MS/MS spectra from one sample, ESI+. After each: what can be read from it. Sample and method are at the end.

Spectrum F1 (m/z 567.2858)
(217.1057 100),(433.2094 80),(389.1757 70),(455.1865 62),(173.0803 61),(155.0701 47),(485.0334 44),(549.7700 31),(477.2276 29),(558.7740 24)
Unassigned. Eluted at 22 s.

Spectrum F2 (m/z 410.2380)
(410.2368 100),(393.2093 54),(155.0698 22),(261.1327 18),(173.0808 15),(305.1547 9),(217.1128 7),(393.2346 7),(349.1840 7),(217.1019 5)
C18H36NO9+; most likely C18H32O9 as [M+NH4]+. No structure assigned. Eluted at 27 s.
Peaks: 155.0698 C8H11O3+; 173.0808 C8H13O4+; 217.1019 C17H13+; 261.1327 C12H21O6+; 349.1840 C16H29O8+; 393.2093 C18H33O9+; 410.2368 precursor
Candidates for C18H32O9 [M+NH4]+, with the chance of each: O=C1CCCCC(=O)OCCOCCOCCOCCOCCOCCO1 (in silico) 12%; something else 88%

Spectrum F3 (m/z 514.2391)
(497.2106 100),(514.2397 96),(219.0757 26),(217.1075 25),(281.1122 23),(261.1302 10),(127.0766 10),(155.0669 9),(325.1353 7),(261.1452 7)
Unassigned. Eluted at 28 s.

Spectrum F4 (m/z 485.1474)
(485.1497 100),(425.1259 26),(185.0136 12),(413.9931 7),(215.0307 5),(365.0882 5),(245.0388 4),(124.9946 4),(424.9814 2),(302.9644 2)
Mass differences fit C2H4O2 to 425.1259. Ranked ion formulas (unconfirmed): C23H25N4O6S+ 0.17. Eluted at 33 s.

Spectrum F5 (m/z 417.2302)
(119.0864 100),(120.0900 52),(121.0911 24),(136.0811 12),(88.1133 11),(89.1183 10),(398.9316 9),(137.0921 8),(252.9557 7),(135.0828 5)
By mass alone: 119.0864 C9H11+. Ranked ion formulas (unconfirmed): C23H34N2O3P+ 0.17. Eluted at 37 s.

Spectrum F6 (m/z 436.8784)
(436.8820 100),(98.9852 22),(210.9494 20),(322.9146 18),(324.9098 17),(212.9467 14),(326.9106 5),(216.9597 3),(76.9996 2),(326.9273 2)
Reads as inorganic or metal-containing ion. Eluted at 47 s.

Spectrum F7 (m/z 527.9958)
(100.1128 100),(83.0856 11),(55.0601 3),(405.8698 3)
By mass alone: 100.1128 C6H14N+, 83.0856 C6H11+. Eluted at 48 s.

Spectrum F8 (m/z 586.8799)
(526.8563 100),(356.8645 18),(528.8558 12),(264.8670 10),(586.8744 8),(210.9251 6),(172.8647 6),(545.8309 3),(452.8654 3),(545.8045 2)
Reads as inorganic or metal-containing ion. Eluted at 48 s.

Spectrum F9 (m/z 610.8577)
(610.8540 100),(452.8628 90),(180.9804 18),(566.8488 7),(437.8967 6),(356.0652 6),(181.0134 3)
Reads as inorganic or metal-containing ion. Eluted at 49 s.

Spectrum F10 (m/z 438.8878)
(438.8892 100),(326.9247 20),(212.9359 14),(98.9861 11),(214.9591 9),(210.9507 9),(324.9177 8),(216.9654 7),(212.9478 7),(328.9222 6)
Reads as inorganic or metal-containing ion. Eluted at 54 s.

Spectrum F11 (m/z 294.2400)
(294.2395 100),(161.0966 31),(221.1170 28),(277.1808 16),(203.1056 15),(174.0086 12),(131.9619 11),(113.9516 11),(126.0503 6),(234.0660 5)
Tentative composition C16H33NNaO2+. This ion alone may not settle the call. Eluted at 55 s.

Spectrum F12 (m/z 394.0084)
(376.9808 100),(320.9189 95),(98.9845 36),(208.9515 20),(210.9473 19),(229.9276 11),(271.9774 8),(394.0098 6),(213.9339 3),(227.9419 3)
Reads as inorganic or metal-containing ion. Eluted at 58 s.

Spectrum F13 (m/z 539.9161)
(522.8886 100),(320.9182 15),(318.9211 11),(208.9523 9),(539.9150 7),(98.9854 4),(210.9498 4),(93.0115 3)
Reads as inorganic or metal-containing ion. Eluted at 61 s.

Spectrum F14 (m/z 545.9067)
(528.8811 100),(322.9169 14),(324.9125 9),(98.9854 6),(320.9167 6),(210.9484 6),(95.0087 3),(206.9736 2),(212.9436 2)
Reads as inorganic or metal-containing ion. Eluted at 61 s.

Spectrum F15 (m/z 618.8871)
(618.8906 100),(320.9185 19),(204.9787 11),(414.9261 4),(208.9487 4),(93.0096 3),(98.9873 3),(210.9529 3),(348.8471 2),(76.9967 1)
Reads as inorganic or metal-containing ion. Eluted at 76 s.

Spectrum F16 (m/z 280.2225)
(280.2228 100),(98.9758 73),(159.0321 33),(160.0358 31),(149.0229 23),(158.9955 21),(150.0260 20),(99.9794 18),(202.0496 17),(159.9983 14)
Tentative composition C15H31NNaO2+. This ion alone may not settle the call. Some main peaks are unassigned, so the spectrum may be mixed. Eluted at 78 s.

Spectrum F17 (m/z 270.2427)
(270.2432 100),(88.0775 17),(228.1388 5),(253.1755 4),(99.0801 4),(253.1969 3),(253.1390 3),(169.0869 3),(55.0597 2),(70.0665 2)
The ion is C16H32NO2+. Eluted at 83 s.

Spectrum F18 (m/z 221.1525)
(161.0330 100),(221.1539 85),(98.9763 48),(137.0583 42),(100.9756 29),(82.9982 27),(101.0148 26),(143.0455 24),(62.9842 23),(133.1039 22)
Tentative composition C14H21O2+. The call may need more than this one scan. Some main peaks are unassigned, so the spectrum may be mixed. Eluted at 91 s.

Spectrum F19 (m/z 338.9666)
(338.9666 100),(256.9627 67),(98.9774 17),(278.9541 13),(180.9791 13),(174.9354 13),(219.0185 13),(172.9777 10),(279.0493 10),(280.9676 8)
Reads as inorganic or metal-containing ion. Eluted at 95 s.

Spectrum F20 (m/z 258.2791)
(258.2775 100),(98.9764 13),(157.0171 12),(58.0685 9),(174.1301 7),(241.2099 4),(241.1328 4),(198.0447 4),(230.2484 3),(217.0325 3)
Tentative composition C16H36NO+. Eluted at 102 s.

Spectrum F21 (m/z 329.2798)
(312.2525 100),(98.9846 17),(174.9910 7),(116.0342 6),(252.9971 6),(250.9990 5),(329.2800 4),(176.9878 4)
Mass differences fit NH3 to 312.2525. Ranked ion formulas (unconfirmed): C18H37N2O3+ 0.82. If right, neutral C18H36N2O3, [M+H]+. Assuming C18H37N2O3+: peaks explained: 312.2525 C18H34NO3+, 116.0342 C4H6NO3+. Eluted at 111 s.

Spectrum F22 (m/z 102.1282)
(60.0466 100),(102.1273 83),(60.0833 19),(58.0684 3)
Tentative composition C6H16N+. Some main peaks are unassigned, so the spectrum may be mixed. Eluted at 160 s.

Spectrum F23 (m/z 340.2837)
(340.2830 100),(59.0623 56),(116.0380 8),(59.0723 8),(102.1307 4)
Tentative composition C20H38NO3+. Eluted at 161 s.

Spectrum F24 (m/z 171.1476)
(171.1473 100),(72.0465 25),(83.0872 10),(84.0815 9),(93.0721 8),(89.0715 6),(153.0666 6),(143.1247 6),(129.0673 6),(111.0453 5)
No annotation. Eluted at 170 s.

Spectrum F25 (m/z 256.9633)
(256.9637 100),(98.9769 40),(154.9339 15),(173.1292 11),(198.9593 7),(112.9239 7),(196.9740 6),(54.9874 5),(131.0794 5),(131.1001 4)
Reads as inorganic or metal-containing ion. Eluted at 184 s.

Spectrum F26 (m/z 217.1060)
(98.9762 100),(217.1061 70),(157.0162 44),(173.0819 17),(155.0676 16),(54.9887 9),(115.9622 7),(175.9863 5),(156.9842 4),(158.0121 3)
Tentative composition C10H17O5+. The call may need more than this one scan. Some main peaks are unassigned, so the spectrum may be mixed. Eluted at 287 s.

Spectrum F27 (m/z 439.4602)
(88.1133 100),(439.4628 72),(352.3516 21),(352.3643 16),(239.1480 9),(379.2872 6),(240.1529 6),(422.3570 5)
Tentative composition C28H59N2O+. This scan alone may not settle the call. Eluted at 314 s.

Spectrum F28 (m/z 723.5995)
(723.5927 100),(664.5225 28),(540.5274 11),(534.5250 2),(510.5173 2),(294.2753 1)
Ranked ion formulas (unconfirmed): C39H84N2O7P+ 0.08. Eluted at 368 s.

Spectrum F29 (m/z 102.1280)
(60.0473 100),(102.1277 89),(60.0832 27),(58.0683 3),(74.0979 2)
Tentative composition C6H16N+. Some main peaks are unassigned, so the spectrum may be mixed. Eluted at 397 s.

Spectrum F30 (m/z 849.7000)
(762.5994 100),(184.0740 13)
The ion is C47H98N2O8P+. This scan alone may not settle the call. Eluted at 430 s.
Peaks: 184.0740 C5H15NO4P+; 762.5994 C42H85NO8P+

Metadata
Study organism: Homo sapiens
Dataset: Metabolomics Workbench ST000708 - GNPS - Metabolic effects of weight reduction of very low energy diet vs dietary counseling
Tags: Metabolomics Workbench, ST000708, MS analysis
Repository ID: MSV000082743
